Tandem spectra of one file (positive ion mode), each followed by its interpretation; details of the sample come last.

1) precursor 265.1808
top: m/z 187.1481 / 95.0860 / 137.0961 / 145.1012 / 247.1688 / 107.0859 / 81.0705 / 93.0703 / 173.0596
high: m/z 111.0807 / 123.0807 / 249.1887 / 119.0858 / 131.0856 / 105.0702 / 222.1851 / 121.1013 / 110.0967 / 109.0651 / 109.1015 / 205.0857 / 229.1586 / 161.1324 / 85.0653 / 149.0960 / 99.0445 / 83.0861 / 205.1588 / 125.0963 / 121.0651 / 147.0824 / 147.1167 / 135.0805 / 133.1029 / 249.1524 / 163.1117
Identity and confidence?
Fragments with one fitting formula: 163.1117 C11H15O+, 161.1324 C12H17+, 149.0960 C10H13O+, 147.1167 C11H15+, 145.1012 C11H13+, 137.0961 C9H13O+, 135.0805 C9H11O+, 131.0856 C10H11+, 125.0963 C8H13O+, 123.0807 C8H11O+, 121.1013 C9H13+, 121.0651 C8H9O+, 119.0858 C9H11+, 111.0807 C7H11O+, 109.1015 C8H13+, 109.0651 C7H9O+, 107.0859 C8H11+, 105.0702 C8H9+, 99.0445 C5H7O2+, 95.0860 C7H11+, 93.0703 C7H9+, 85.0653 C5H9O+, 83.0861 C6H11+, 81.0705 C6H9+. Retention 3.6 min.

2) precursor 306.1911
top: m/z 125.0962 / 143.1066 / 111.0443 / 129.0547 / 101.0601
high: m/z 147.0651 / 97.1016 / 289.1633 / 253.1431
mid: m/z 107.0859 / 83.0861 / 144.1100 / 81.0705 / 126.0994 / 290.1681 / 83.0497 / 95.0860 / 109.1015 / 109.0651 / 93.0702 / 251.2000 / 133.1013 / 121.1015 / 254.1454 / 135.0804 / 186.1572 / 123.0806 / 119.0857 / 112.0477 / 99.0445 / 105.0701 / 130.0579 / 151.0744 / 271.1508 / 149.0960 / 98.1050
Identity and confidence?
[M+NH4]+ of C14H24O6; a weak lead is Mono(2-ethyl-5-carboxypentyl) adipate, CCC(CCCC(=O)O)COC(=O)CCCCC(=O)O or something close to it. Retention 3.7 min.
Chance of each structure for C14H24O6 [M+NH4]+: 11% Mono(2-ethyl-5-carboxypentyl) adipate, CCC(CCCC(=O)O)COC(=O)CCCCC(=O)O; 4% 2-hydroxy-2-(4-hydroxyheptyl)-1,3-dioxonane-4,9-dione, CCCC(O)CCCC1(O)OC(=O)CCCCC(=O)O1; 85% not listed
Annotated peaks: 81.0705 C6H9+; 83.0497 C5H7O+; 83.0861 C6H11+; 93.0702 C7H9+; 95.0860 C7H11+; 97.1016 C7H13+; 99.0445 C5H7O2+; 101.0601 C5H9O2+; 105.0701 C8H9+; 107.0859 C8H11+; 109.0651 C7H9O+; 109.1015 C8H13+; 111.0443 C6H7O2+; 119.0857 C9H11+; 121.1015 C9H13+; 123.0806 C8H11O+; 125.0962 C8H13O+; 129.0547 C6H9O3+; 133.1013 C10H13+; 135.0804 C9H11O+; 143.1066 C8H15O2+; 147.0651 C6H11O4+; 149.0960 C10H13O+; 253.1431 C14H21O4+

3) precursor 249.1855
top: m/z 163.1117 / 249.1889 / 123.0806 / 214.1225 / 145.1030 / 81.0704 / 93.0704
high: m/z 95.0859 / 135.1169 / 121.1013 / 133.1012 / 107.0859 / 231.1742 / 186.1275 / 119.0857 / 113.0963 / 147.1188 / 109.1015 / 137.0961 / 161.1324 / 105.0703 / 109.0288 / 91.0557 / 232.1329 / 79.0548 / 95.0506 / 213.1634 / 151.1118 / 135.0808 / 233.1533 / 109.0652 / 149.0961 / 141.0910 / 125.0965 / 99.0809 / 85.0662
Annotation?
Fragments with one fitting formula: 163.1117 C11H15O+, 161.1324 C12H17+, 151.1118 C10H15O+, 149.0961 C10H13O+, 141.0910 C8H13O2+, 137.0961 C9H13O+, 135.1169 C10H15+, 135.0808 C9H11O+, 133.1012 C10H13+, 125.0965 C8H13O+, 123.0806 C8H11O+, 121.1013 C9H13+, 119.0857 C9H11+, 113.0963 C7H13O+, 109.1015 C8H13+, 109.0652 C7H9O+, 109.0288 C6H5O2+, 107.0859 C8H11+, 105.0703 C8H9+, 99.0809 C6H11O+, 95.0859 C7H11+, 93.0704 C7H9+, 81.0704 C6H9+, 79.0548 C6H7+. Retention 3.9 min.

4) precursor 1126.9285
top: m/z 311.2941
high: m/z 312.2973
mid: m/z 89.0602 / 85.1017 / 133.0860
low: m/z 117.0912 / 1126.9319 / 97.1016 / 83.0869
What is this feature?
Fragments with one fitting formula: 89.0602 C4H9O2+, 85.1017 C6H13+. Retention 6.5 min.

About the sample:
Listed for the study as a whole: Homo sapiens, environmental samples
Acquired on: Orbitrap (Q-Exactive)
Study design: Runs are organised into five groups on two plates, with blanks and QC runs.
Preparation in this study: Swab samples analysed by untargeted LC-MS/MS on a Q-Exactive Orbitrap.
Material: swab
MassIVE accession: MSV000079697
